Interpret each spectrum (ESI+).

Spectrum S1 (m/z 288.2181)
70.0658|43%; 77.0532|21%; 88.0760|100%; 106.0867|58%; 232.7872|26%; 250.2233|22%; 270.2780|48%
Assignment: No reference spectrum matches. No confident formula. By mass alone: 106.0867 C4H12NO2+, 88.0760 C4H10NO+, 70.0658 C4H8N+. Possible markers: 70.0658 (proline immonium). Retention 7.5 min.

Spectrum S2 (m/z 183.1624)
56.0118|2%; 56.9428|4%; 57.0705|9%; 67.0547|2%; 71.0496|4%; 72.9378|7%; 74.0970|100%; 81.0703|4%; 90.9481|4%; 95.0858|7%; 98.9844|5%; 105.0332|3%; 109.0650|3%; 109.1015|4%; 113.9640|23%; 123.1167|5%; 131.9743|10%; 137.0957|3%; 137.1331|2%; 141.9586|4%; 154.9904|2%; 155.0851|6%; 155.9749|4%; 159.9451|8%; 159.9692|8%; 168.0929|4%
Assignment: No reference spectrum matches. No confident formula. By mass alone: 74.0970 C4H12N+. Retention 7.7 min.

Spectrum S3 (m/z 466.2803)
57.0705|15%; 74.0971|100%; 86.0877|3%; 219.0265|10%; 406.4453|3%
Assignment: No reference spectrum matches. No confident formula. By mass alone: 74.0971 C4H12N+, 57.0705 C4H9+. Retention 7.8 min.

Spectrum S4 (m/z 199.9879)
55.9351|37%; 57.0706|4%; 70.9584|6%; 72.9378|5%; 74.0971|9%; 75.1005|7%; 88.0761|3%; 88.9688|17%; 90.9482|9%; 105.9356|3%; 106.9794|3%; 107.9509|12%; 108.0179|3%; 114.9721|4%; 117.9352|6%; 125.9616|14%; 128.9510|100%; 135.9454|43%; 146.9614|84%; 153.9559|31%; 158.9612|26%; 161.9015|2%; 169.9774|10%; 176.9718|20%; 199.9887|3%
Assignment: Reads as inorganic or metal-containing ion. Estimated probability 0.80. Retention 7.4 min.

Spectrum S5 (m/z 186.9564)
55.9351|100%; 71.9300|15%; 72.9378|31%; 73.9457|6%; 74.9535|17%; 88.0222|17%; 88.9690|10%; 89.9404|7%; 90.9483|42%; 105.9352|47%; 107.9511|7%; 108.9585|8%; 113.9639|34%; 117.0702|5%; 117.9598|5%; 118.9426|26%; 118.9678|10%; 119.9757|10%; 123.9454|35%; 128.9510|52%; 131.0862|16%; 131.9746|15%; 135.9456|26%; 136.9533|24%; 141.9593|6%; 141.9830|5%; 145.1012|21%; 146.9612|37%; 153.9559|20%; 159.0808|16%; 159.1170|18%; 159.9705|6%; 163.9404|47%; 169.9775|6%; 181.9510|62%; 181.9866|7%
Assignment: Reads as inorganic or metal-containing ion. Estimated probability 0.80. Retention 7.7 min.

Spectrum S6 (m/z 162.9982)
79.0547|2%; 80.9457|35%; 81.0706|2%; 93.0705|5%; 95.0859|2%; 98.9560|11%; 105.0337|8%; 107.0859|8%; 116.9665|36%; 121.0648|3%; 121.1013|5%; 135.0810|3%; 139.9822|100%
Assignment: Reads as inorganic or metal-containing ion. This scan alone may not settle the call. Estimated probability 0.78. Retention 7.7 min.

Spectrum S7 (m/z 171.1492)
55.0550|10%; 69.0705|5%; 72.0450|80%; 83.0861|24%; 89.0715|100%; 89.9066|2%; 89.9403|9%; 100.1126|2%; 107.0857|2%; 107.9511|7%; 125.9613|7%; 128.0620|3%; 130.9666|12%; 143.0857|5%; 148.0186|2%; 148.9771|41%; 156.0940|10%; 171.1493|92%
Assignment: Likely formula C9H18N2O ([M+H]+, ion C9H19N2O+). Estimated probability 0.88. Retention 7.6 min.
Structure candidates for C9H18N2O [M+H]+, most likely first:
  3-Cyclohexyl-1,1-dimethylurea, CN(C)C(=O)NC1CCCCC1: 49%
  not listed: 51%
Peak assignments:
  171.1493 C9H19N2O+ precursor
  89.0715 C3H9N2O+ (loss of C6H10)
  83.0861 C6H11+ (loss of C3H8N2O)
  72.0450 C3H6NO+ (loss of C6H13N)
  69.0705 C5H9+
  55.0550 C4H7+

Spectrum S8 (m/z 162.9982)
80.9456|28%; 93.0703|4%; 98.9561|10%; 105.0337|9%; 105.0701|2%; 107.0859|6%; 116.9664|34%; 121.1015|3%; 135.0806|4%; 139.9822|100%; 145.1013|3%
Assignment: Reads as inorganic or metal-containing ion. Estimated probability 0.80. Retention 7.6 min.

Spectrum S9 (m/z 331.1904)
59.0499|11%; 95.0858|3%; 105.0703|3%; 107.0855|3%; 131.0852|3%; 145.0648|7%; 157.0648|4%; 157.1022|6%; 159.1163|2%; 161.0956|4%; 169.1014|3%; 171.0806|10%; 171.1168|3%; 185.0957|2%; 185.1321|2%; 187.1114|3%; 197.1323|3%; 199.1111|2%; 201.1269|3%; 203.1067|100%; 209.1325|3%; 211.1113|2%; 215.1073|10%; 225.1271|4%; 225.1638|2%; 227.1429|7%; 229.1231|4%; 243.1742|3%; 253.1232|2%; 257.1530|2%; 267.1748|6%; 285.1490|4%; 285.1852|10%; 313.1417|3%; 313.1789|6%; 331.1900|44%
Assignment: Composition C20H27O4+; not identified further. This scan alone may not settle the call. Estimated probability 0.97. Retention 7.4 min.
Peak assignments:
  331.1900 C20H27O4+ precursor
  285.1852 C19H25O2+ (loss of CH2O2)
  267.1748 C19H23O+ (loss of CH2O2 + H2O)
  227.1429 C16H19O+
  215.1073 C14H15O2+
  203.1067 C13H15O2+
  171.0806 C12H11O+
  157.1022 C12H13+
  145.0648 C10H9O+
  59.0499 C3H7O+

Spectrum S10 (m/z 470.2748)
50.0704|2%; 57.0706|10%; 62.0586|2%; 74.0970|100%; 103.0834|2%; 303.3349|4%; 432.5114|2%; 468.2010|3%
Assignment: Tentative composition C24H40NO8+. This ion alone may not settle the call. Estimated probability 0.62. Retention 7.5 min.
Peak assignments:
  74.0970 C4H12N+
  57.0706 C4H9+

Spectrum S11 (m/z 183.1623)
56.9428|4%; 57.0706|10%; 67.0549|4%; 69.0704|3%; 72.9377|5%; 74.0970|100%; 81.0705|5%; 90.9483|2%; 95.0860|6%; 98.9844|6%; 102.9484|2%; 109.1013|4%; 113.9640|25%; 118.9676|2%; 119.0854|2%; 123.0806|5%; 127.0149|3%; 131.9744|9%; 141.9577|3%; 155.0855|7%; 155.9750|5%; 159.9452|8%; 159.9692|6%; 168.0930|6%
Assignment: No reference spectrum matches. No confident formula. By mass alone: 74.0970 C4H12N+. Retention 7.6 min.

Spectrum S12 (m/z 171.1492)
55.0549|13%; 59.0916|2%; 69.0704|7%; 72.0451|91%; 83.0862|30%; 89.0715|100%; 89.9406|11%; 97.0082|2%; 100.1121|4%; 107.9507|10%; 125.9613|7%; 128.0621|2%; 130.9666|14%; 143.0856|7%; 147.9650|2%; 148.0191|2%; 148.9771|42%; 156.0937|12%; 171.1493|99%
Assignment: Likely formula C9H18N2O ([M+H]+, ion C9H19N2O+). Estimated probability 0.88. Retention 7.7 min.
Structure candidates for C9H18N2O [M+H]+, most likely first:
  3-Cyclohexyl-1,1-dimethylurea, CN(C)C(=O)NC1CCCCC1: 49%
  not listed: 51%
Peak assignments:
  171.1493 C9H19N2O+ precursor
  89.0715 C3H9N2O+ (loss of C6H10)
  83.0862 C6H11+ (loss of C3H8N2O)
  72.0451 C3H6NO+ (loss of C6H13N)
  69.0704 C5H9+
  55.0549 C4H7+

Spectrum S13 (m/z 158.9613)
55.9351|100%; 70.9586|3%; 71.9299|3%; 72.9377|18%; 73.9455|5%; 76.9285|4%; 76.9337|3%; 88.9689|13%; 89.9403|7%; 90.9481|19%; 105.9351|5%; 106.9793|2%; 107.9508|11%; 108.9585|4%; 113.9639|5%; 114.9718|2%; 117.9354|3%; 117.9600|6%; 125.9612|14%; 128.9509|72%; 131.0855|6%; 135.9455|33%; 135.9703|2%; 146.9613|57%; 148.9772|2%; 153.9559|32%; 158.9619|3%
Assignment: Reads as inorganic or metal-containing ion. Estimated probability 0.80. Retention 7.5 min.

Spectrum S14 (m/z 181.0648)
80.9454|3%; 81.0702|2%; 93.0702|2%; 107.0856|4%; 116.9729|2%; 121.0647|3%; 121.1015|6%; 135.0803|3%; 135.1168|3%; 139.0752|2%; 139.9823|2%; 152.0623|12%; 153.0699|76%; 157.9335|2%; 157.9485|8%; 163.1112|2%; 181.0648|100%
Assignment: Tentative composition C13H9O+. This scan alone may not settle the call. Estimated probability 0.85. Retention 7.6 min.
Structure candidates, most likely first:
  Fluorenone, O=C1c2ccccc2-c2ccccc21 as [M+H]+: 16%
  4-phenylbenzoic-acid, O=C(O)c1ccc(-c2ccccc2)cc1 as [M+H-H2O]+: 3%
  not listed: 81%
Peak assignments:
  181.0648 C13H9O+ precursor
  153.0699 C12H9+ (loss of CO)
  152.0623 C12H8+•

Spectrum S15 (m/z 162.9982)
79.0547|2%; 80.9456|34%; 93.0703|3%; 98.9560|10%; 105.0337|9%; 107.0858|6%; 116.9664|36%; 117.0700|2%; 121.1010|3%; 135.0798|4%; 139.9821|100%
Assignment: Reads as inorganic or metal-containing ion. This scan alone may not settle the call. Estimated probability 0.78. Retention 7.5 min.

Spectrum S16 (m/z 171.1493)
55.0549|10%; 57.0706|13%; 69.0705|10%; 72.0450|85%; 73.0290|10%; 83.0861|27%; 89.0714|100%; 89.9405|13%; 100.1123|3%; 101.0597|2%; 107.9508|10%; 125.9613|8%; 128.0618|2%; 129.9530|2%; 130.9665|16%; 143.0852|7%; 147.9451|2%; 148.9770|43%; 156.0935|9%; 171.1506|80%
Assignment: Likely formula C9H18N2O ([M+H]+, ion C9H19N2O+). Estimated probability 0.88. Retention 7.8 min.
Structure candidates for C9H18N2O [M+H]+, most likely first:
  3-Cyclohexyl-1,1-dimethylurea, CN(C)C(=O)NC1CCCCC1: 49%
  not listed: 51%
Peak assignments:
  171.1506 C9H19N2O+ precursor
  89.0714 C3H9N2O+ (loss of C6H10)
  83.0861 C6H11+ (loss of C3H8N2O)
  72.0450 C3H6NO+ (loss of C6H13N)
  69.0705 C5H9+
  57.0706 C4H9+
  55.0549 C4H7+

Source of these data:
Source given for the study: environmental samples
MS platform: Q Exactive HF
Preparation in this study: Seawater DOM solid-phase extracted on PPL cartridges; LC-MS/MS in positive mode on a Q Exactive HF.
Method: LC-MS/MS positive mode, Q Exactive HF
Extract: PPL solid-phase extraction
Setting: incubation experiment E2
Material: seawater dissolved organic matter
Title: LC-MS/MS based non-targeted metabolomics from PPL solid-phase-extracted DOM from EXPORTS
Tags: DOM, LC-MS/MS
MassIVE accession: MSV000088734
